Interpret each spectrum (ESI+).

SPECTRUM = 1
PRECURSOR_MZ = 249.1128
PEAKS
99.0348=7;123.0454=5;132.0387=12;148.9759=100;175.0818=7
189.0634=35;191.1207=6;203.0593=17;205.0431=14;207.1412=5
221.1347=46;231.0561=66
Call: Ion formula C14H17O4+; adduct and structure open. This scan alone may not settle the call. Much of the strong signal is not assigned to this ion. Eluted at 5.5 min.

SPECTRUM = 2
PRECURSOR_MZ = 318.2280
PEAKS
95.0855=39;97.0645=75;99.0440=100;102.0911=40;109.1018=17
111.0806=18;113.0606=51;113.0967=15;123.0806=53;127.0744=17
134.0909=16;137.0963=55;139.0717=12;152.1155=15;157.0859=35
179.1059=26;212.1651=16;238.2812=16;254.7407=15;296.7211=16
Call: Fragments with one fitting formula: 113.0967 C7H13O+, 111.0806 C7H11O+, 109.1018 C8H13+, 95.0855 C7H11+. Formula candidates: C16H32NO5+ (score 0.44, explains 63%). Eluted at 4.8 min.

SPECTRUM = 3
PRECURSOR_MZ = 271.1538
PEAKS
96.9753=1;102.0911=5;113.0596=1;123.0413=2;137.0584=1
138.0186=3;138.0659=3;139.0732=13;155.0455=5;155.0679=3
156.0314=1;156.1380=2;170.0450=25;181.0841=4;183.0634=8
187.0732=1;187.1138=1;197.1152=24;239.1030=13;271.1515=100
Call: Fragments with one fitting formula: 138.0659 C6H8N3O+. Eluted at 4.5 min.

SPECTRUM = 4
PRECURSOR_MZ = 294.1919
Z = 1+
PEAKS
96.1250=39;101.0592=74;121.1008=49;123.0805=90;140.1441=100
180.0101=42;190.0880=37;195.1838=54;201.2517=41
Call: Best ion formula, uncertain: C13H28NO6+. This spectrum alone may not be enough to confirm it. (p = 0.54). Eluted at 4.1 min.
Assigned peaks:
  123.0805 C8H11O+
  121.1008 C9H13+
  101.0592 C5H9O2+

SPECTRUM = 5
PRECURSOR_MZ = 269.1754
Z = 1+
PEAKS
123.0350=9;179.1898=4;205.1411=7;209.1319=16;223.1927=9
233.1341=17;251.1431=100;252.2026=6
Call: Ion formula C15H25O4+; adduct and structure open. This scan alone may not settle the call. Much of the strong signal is not assigned to this ion. Eluted at 5.0 min.

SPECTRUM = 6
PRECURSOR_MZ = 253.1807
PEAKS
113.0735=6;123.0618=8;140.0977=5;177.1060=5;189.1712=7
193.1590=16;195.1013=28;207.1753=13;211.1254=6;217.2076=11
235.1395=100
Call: Best ion formula, uncertain: C15H25O3+. Much of the strong signal is not assigned to this ion. Eluted at 5.3 min.

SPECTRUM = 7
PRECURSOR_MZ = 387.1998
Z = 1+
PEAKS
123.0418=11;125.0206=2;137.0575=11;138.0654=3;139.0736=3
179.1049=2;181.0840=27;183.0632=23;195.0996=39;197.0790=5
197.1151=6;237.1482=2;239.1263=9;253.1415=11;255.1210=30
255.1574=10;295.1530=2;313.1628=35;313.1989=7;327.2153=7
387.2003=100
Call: Ion C17H32NaO8+, likely [M+Na]+ of C17H32O8; structure open. (p = 0.86). Eluted at 4.4 min.
Assigned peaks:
  387.2003 C17H32NaO8+ precursor
  313.1989 C15H30NaO5+
  313.1628 C14H26NaO6+
  255.1574 C12H24NaO4+
  255.1210 C11H20NaO5+
  253.1415 C12H22NaO4+
  239.1263 C11H20NaO4+
  237.1482 C14H21O3+
  197.1151 C9H18NaO3+
  197.0790 C8H14NaO4+
  195.0996 C9H16NaO3+
  183.0632 C7H12NaO4+
  181.0840 C8H14NaO3+
  179.1049 C9H16NaO2+
  139.0736 C6H12NaO2+
  137.0575 C6H10NaO2+
  125.0206 C4H6NaO3+
  123.0418 C5H8NaO2+

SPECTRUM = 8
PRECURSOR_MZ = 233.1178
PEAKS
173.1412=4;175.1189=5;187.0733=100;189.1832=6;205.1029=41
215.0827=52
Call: Ion formula C14H17O3+; adduct and structure open. This scan alone may not settle the call. Much of the strong signal is not assigned to this ion. Eluted at 5.4 min.

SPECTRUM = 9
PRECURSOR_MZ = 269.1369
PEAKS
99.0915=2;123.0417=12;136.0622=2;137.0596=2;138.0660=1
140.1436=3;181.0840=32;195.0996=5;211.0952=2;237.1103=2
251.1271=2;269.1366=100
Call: Ion C12H22NaO5+, likely [M+Na]+ of C12H22O5; structure open. (p = 0.87). Eluted at 4.1 min.
Assigned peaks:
  269.1366 C12H22NaO5+ precursor
  237.1103 C11H18NaO4+
  211.0952 C9H16NaO4+
  195.0996 C9H16NaO3+
  181.0840 C8H14NaO3+
  137.0596 C8H9O2+
  123.0417 C5H8NaO2+

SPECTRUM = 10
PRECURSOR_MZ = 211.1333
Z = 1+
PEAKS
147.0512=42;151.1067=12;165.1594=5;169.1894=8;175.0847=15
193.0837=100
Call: Ion formula C12H19O3+; adduct and structure open. This scan alone may not settle the call. Much of the strong signal is not assigned to this ion. Eluted at 4.6 min.

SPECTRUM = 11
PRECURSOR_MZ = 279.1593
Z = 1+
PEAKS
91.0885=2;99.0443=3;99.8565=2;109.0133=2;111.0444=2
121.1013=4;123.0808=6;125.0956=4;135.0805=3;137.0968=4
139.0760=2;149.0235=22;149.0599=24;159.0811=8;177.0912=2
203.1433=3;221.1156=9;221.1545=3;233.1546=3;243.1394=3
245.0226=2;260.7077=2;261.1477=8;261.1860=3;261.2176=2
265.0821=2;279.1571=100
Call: Losses from the precursor: H2O to 261.1477, CH2O2 to 233.1546. Fragments with one fitting formula: 139.0760 C8H11O2+, 137.0968 C9H13O+, 135.0805 C9H11O+, 123.0808 C8H11O+, 121.1013 C9H13+, 111.0444 C6H7O2+, 99.0443 C5H7O2+. Eluted at 5.2 min.

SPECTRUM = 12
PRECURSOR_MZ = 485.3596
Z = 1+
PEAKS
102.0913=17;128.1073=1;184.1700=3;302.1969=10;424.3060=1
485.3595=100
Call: Likely CC1(C)CC(OC(=O)CCC(=O)OC2CC(C)(C)N(CCO)C(C)(C)C2)CC(C)(C)N1CCO (C26H48N2O6, [M+H]+). (p = 0.71). Eluted at 5.3 min.
Assigned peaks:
  485.3595 C26H49N2O6+ precursor
  424.3060 C24H42NO5+
  302.1969 C15H28NO5+
  184.1700 C11H22NO+
  128.1073 C7H14NO+
  102.0913 C5H12NO+
Candidates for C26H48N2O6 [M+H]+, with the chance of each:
  CC1(C)CC(OC(=O)CCC(=O)OC2CC(C)(C)N(CCO)C(C)(C)C2)CC(C)(C)N1CCO (0.71)
  CCON1C(C)(C)CC(OC(=O)CCC(=O)OC2CC(C)(C)N(OCC)C(C)(C)C2)CC1(C)C (0.04)
  not listed (0.25)

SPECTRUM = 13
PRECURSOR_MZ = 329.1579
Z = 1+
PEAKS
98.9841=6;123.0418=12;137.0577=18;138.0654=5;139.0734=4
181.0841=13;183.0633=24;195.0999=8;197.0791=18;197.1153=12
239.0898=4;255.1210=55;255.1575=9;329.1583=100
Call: Losses from the precursor: C2H2O3 to 255.1575, C5H8O4 to 197.1153. Formula candidates: C14H26NaO7+ (score 0.11, explains 98%). Eluted at 4.4 min.

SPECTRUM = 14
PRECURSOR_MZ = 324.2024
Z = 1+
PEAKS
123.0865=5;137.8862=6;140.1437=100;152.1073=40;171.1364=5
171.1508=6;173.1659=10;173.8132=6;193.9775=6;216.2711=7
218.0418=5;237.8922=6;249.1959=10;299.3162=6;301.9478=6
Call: Fragments with one fitting formula: 173.1659 C9H21N2O+, 140.1437 C9H18N+. Formula candidates: C14H30NO7+ (score 0.13, explains 33%). Eluted at 4.2 min.

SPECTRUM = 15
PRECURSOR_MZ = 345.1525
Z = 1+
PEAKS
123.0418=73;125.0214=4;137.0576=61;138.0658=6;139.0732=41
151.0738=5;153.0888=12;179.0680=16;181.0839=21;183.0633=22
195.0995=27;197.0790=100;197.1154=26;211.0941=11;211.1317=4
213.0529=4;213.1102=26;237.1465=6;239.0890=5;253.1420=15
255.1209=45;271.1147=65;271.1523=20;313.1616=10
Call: Ion C14H26NaO8+, likely [M+Na]+ of C14H26O8; structure open. (p = 0.77). Eluted at 4.4 min.
Assigned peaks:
  271.1523 C12H24NaO5+
  271.1147 C11H20NaO6+
  255.1209 C11H20NaO5+
  253.1420 C12H22NaO4+
  239.0890 C10H16NaO5+
  237.1465 C12H22NaO3+
  213.1102 C9H18NaO4+
  211.0941 C9H16NaO4+
  197.1154 C9H18NaO3+
  197.0790 C8H14NaO4+
  195.0995 C9H16NaO3+
  183.0633 C7H12NaO4+
  181.0839 C8H14NaO3+
  179.0680 C8H12NaO3+
  153.0888 C7H14NaO2+
  151.0738 C7H12NaO2+
  139.0732 C6H12NaO2+
  137.0576 C6H10NaO2+
  125.0214 C4H6NaO3+
  123.0418 C5H8NaO2+

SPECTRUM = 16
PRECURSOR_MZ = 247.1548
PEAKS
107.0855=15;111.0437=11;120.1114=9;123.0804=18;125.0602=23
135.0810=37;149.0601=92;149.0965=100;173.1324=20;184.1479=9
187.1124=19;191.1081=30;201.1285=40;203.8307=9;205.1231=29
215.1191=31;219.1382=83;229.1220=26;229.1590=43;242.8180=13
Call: Best ion formula, uncertain: C12H23O5+. Eluted at 5.1 min.

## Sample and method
Organism: Homo sapiens
Instrument: LTQ Orbitrap Velos
Study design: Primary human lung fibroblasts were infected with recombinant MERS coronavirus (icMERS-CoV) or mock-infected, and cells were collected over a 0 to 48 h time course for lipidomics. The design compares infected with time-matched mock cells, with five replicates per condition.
Material: primary lung fibroblasts
Treatment: icMERS-CoV infection
Method: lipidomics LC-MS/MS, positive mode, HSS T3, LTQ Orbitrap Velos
Time: 24 h
Study: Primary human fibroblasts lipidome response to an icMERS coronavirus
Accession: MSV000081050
